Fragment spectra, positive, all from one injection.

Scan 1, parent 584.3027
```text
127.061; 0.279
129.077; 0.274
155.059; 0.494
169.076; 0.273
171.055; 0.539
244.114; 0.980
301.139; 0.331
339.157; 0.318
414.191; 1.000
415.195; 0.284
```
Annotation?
Formula: undetermined. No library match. tR 105 s.

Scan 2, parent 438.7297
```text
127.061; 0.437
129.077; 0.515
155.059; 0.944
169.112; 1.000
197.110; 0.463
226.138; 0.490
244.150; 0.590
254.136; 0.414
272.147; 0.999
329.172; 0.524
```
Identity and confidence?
Formula: undetermined. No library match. tR 138 s.

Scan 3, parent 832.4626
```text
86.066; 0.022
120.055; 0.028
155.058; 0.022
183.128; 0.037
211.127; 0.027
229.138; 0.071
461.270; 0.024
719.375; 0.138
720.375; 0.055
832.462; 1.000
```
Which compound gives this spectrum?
Formula: undetermined. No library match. tR 239 s.

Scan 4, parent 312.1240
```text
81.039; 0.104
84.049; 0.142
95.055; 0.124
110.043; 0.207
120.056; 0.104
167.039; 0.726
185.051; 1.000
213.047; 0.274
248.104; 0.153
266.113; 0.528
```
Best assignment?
Formula: undetermined. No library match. tR 261 s.

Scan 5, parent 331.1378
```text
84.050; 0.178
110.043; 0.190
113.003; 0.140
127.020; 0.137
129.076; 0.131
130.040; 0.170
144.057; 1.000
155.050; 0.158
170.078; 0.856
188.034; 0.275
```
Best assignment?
Formula: undetermined. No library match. tR 277 s.

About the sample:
Organism or sample type: Paenibacillus
MS platform: impact HD
Run details: medium: Nutrient Broth; time: 48 h; material: bacterial culture extract; treatment: coffee extract
Project: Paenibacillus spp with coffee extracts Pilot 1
